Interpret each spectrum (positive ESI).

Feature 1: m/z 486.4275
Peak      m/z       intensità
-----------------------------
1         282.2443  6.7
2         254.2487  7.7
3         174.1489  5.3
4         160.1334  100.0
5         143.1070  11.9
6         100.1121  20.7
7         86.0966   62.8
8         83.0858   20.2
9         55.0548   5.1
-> Candidate ion formulas, none certain: C27H56N3O4+ 0.67. The first would be C27H55N3O4 as [M+H]+. If C27H56N3O4+: fragments: 254.2487 C16H32NO+, 174.1489 C9H20NO2+, 160.1334 C8H18NO2+, 143.1070 C8H15O2+, 100.1121 C6H14N+, 86.0966 C5H12N+, 83.0858 C6H11+, 55.0548 C4H7+. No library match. Retention time: 694 s.

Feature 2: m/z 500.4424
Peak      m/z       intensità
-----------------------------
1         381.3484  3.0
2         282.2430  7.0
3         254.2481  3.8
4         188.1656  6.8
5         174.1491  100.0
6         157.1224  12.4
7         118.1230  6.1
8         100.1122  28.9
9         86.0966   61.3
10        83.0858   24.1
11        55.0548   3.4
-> Fragments with one fitting formula: 174.1491 C9H20NO2+, 157.1224 C9H17O2+, 118.1230 C6H16NO+, 100.1122 C6H14N+, 86.0966 C5H12N+, 83.0858 C6H11+. Candidate ion formulas, none certain: C28H58N3O4+ 0.29. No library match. Retention time: 702 s.

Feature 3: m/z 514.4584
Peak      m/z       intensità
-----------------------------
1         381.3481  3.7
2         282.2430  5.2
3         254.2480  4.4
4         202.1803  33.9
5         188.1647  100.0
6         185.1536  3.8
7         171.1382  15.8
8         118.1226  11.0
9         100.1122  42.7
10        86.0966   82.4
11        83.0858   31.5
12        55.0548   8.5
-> Fragments with one fitting formula: 171.1382 C10H19O2+, 118.1226 C6H16NO+, 100.1122 C6H14N+, 86.0966 C5H12N+, 83.0858 C6H11+, 55.0548 C4H7+. Candidate ion formulas, none certain: C29H60N3O4+ 0.25. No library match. Retention time: 709 s.

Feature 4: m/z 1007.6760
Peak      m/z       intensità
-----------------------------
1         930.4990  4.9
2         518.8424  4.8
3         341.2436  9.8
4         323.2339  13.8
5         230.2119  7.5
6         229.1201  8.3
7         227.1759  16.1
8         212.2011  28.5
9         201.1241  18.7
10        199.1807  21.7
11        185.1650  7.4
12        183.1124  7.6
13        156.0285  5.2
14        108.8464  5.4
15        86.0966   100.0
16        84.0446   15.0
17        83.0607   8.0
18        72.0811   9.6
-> Tentatively Lichenysin G13, CCC(C)CCCCCCC1CC(=O)NC(CCC(N)=O)C(=O)NC(CC(C)C)C(=O)NC(CC(C)C)C(=O)NC(C(C)C)C(=O)NC(CC(=O)O)C(=O)NC(CC(C)C)C(=O)NC(C(C)CC)C(=O)O1 or a related isomer (C51H90N8O12, [M+H]+). Likely class: Peptidomimetics. Retention time: 711 s.
Peak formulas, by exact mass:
341.2436 C18H33N2O4+
323.2339 C18H31N2O3+
230.2119 C13H28NO2+
229.1201 C11H13N6+
227.1759 C12H23N2O2+
212.2011 C13H26NO+
201.1241 C9H17N2O3+
199.1807 C11H23N2O+
185.1650 C10H21N2O+
183.1124 C9H15N2O2+
156.0285 C6H6NO4+
86.0966 C5H12N+
84.0446 C4H6NO+
83.0607 C4H7N2+
72.0811 C4H10N+

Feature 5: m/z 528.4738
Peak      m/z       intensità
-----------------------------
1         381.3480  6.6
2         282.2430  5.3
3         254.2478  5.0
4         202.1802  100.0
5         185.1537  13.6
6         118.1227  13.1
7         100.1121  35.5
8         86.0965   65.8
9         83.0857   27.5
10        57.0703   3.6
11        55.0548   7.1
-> Fragments with one fitting formula: 118.1227 C6H16NO+, 100.1121 C6H14N+, 86.0965 C5H12N+, 83.0857 C6H11+, 55.0548 C4H7+. Candidate ion formulas, none certain: C30H62N3O4+ 0.34. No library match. Retention time: 716 s.

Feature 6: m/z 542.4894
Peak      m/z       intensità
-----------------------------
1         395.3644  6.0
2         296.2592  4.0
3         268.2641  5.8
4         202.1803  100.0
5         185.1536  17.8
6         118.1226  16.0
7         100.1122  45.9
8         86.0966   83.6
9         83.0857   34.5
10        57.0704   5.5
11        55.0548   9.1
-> Fragments with one fitting formula: 118.1226 C6H16NO+, 100.1122 C6H14N+, 86.0966 C5H12N+, 83.0857 C6H11+, 57.0704 C4H9+, 55.0548 C4H7+. Candidate ion formulas, none certain: C31H64N3O4+ 0.27. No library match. Retention time: 726 s.

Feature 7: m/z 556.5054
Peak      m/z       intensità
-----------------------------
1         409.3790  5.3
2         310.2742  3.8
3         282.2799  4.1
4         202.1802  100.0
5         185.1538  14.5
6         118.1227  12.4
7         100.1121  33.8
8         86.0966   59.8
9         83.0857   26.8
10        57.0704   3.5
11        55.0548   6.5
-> Fragments with one fitting formula: 118.1227 C6H16NO+, 100.1121 C6H14N+, 86.0966 C5H12N+, 83.0857 C6H11+, 55.0548 C4H7+. Candidate ion formulas, none certain: C32H66N3O4+ 0.34. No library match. Retention time: 735 s.

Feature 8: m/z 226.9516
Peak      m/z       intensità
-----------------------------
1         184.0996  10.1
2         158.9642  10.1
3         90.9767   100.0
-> Likely inorganic or metal-containing ion. Retention time: 838 s.

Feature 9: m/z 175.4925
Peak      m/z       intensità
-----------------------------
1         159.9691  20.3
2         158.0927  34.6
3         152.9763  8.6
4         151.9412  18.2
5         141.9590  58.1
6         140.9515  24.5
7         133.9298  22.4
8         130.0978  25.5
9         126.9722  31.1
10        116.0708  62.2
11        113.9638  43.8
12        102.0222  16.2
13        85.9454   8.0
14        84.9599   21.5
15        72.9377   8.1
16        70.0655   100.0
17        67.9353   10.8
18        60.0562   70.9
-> No confident formula. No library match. Retention time: 844 s.

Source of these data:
Organism or sample type: Paenibacillus peoriae
Acquired on: Q Exactive
Study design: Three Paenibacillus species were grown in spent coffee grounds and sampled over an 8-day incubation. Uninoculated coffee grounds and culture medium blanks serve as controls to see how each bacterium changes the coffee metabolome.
Treatment: inoculated with Paenibacillus
Time: 8 days
Material: spent coffee grounds
Extract: methanol-water 4:1
Method: C18 positive mode Q Exactive
Project: Paenibacillus in spent coffee grounds
Repository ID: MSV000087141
